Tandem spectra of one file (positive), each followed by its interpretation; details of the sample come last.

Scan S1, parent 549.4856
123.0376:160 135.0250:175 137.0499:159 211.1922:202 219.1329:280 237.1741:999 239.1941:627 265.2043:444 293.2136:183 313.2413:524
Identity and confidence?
Composition C35H65O4+; not identified further. This scan alone may not settle the call. Much of the strong signal is not assigned to this ion. Elutes at 3362 s.

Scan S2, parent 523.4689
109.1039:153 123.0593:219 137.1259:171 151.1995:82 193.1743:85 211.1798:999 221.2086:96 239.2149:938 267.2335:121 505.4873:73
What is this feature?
Composition C33H63O4+; not identified further. This scan alone may not settle the call. Much of the strong signal is not assigned to this ion. Elutes at 3336 s.

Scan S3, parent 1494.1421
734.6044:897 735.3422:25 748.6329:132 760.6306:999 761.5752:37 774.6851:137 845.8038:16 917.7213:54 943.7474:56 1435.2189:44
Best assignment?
Best ion formula, uncertain: C80H164N2NaO16P2+. This ion alone may not settle the call. Much of the strong signal is not assigned to this ion. Elutes at 3294 s.

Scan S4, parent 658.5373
227.1130:15 266.2557:15 269.2148:18 283.1987:14 293.1958:80 311.2319:166 313.2867:999[C23H37+] 385.2950:116[C22H41O5+] 623.5198:124 641.5669:533
What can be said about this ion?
Best ion formula, uncertain: C41H72NO5+. Elutes at 3330 s.

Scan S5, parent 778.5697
364.2620:126[C25H34NO+] 387.3283:434 389.3351:398 390.2799:943[C27H36NO+] 392.3041:999 393.2798:194 394.3116:85 418.3456:283[C30H44N+] 637.6263:777 760.6289:354
Which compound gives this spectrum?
Best ion formula, uncertain: C45H81NO7P+. This scan alone may not settle the call. Elutes at 3376 s.

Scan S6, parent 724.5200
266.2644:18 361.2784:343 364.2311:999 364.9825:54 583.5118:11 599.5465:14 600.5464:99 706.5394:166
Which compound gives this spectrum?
Best ion formula, uncertain: C41H75NO7P+. This scan alone may not settle the call. Elutes at 3256 s.

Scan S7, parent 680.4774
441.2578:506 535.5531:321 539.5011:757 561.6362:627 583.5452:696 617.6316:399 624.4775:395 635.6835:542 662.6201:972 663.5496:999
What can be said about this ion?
Best ion formula, uncertain: C42H67NO4P+. This ion alone may not settle the call. Much of the strong signal is not assigned to this ion. Elutes at 3358 s.

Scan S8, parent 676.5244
313.2658:235 364.2460:999[C21H34NO4+] 364.9137:60 658.5482:143
What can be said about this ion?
Best ion formula, uncertain: C37H75NO7P+. Likely class: Glycerophospholipids. Elutes at 3329 s.

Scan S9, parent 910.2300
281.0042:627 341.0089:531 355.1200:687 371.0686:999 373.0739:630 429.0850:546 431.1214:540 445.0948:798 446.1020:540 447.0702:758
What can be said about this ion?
Reads as siloxane background ion. This scan alone may not settle the call. Elutes at 3420 s.

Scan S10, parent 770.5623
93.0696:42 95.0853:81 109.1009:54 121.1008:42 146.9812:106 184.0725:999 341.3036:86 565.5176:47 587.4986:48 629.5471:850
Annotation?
Losses from the precursor: C2H8NO4P to 629.5471. Fragments with one fitting formula: 109.1009 C8H13+, 95.0853 C7H11+. No formula scored well. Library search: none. Elutes at 3371 s.

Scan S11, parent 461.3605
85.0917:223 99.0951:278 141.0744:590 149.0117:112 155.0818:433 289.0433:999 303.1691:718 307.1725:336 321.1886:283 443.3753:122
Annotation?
Best ion formula, uncertain: C29H49O4+. This scan alone may not settle the call. Much of the strong signal is not assigned to this ion. Elutes at 3292 s.

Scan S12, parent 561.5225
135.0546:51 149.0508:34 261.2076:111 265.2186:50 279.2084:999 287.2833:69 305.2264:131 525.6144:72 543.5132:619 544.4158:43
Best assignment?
Best ion formula, uncertain: C37H69O3+. This scan alone may not settle the call. Elutes at 3352 s.

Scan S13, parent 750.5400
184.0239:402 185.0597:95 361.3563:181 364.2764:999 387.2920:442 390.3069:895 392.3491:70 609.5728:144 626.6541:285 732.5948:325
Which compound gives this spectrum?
Best ion formula, uncertain: C43H77NO7P+. Elutes at 3331 s.

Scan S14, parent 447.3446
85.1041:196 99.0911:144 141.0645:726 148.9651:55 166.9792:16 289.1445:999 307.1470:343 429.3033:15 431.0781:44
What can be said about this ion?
Best ion formula, uncertain: C28H47O4+. This scan alone may not settle the call. Much of the strong signal is not assigned to this ion. Elutes at 3426 s.

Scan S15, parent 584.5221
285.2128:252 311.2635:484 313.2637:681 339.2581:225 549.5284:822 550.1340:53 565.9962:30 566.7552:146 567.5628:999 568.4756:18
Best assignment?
Best ion formula, uncertain: C35H70NO5+. Much of the strong signal is not assigned to this ion. Elutes at 3358 s.

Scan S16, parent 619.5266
95.0854:602[C7H11+] 97.1010:340[C7H13+] 109.1010:509[C8H13+] 121.1009:348[C9H13+] 123.1165:314[C9H15+] 135.1164:318[C10H15+] 527.4808:914[C36H63O2+ (loss of C3H8O3)] 545.4914:846[C36H65O3+ (loss of C3H6O2)] 601.5164:556[C39H69O4+ (loss of H2O)] 619.5269:999[C39H71O5+ (precursor)]
What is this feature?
Likely formula C39H70O5 ([M+H]+, ion C39H71O5+). Elutes at 3428 s.

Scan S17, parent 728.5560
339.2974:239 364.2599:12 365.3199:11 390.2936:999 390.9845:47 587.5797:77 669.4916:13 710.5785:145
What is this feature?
Best ion formula, uncertain: C41H79NO7P+. This scan alone may not settle the call. Elutes at 3359 s.

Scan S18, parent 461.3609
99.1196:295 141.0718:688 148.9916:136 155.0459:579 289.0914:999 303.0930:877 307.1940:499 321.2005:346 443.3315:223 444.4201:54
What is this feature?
Best ion formula, uncertain: C29H49O4+. This scan alone may not settle the call. Much of the strong signal is not assigned to this ion. Elutes at 3436 s.

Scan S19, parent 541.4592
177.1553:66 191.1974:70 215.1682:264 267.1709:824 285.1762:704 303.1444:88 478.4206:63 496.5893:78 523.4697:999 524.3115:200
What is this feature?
Composition C36H61O3+; not identified further. This scan alone may not settle the call. Much of the strong signal is not assigned to this ion. Elutes at 3400 s.

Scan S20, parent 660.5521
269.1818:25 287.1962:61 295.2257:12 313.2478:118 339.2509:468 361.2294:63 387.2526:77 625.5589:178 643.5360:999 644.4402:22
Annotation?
Composition C41H74NO5+; not identified further. This scan alone may not settle the call. Elutes at 3393 s.

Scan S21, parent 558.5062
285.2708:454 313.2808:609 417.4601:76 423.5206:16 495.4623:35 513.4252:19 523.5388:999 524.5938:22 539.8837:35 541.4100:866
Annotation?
Best ion formula, uncertain: C33H68NO5+. This scan alone may not settle the call. Much of the strong signal is not assigned to this ion. Elutes at 3341 s.

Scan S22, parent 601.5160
95.0854:294[C7H11+] 97.1011:95[C7H13+] 109.1010:203[C8H13+] 121.1009:148[C9H13+] 123.1166:119[C9H15+] 135.1165:135[C10H15+] 263.2365:150[C18H31O+] 527.4814:110[C36H63O2+ (loss of C3H6O2)] 545.4916:153[C36H65O3+ (loss of C3H4O)] 601.5170:999[C39H69O4+ (precursor)]
Identity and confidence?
Likely formula C39H70O5 ([M+H-H2O]+, ion C39H69O4+). Elutes at 3419 s.

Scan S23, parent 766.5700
184.0292:64 378.2864:999 379.0127:52 389.3297:441[C25H43NO2+•] 406.3322:45[C25H44NO3+] 611.5856:24 625.6156:191[C43H79NO+•] 707.5676:669 723.5762:54 748.6206:174
Annotation?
Best ion formula, uncertain: C44H81NO7P+. Likely class: Glycerophospholipids. Elutes at 3413 s.

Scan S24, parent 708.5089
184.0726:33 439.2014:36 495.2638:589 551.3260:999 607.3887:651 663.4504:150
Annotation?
Losses from the precursor: C2H7N to 663.4504. Tentative formulas, best first: C44H71NO4P+ (100% of fragment height). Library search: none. Elutes at 3355 s.

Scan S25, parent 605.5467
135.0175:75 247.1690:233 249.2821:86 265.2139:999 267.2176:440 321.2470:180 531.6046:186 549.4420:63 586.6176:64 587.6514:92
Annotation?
Composition C39H73O4+; not identified further. This scan alone may not settle the call. Elutes at 3430 s.

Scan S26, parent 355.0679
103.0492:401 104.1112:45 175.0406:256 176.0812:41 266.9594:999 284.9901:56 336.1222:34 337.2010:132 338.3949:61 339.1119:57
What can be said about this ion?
Reads as siloxane background ion. This scan alone may not settle the call. Elutes at 3368 s.

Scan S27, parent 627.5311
91.0541:829[C7H7+] 93.0697:458[C7H9+] 95.0854:999[C7H11+] 97.1010:251[C7H13+] 105.0696:639[C8H9+] 107.0853:249[C8H11+] 109.1009:515[C8H13+] 119.0852:694[C9H11+] 133.1008:452[C10H13+] 341.3038:597[C21H41O3+]
What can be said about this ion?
Best ion formula, uncertain: C41H71O4+. Elutes at 3265 s.

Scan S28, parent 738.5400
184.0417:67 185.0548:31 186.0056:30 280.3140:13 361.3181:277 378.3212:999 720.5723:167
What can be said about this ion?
Best ion formula, uncertain: C42H77NO7P+. This scan alone may not settle the call. Elutes at 3271 s.

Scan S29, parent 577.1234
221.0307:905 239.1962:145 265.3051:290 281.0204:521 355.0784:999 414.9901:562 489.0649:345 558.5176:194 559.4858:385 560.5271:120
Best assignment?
Reads as siloxane background ion. This scan alone may not settle the call. Elutes at 3368 s.

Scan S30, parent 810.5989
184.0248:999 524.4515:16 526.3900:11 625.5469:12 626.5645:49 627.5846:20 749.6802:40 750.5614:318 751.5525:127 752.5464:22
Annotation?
Best ion formula, uncertain: C46H85NO8P+. This scan alone may not settle the call. Elutes at 3344 s.

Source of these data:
Species: Mus musculus
Mass spectrometer: LTQ Orbitrap Velos
Material: lung
Time: 2 days
Method: lipidomics LC-MS/MS positive mode, LTQ Orbitrap Velos
Data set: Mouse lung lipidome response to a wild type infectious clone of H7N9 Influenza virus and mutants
Tags: omics, lipidomics, H7N9
Repository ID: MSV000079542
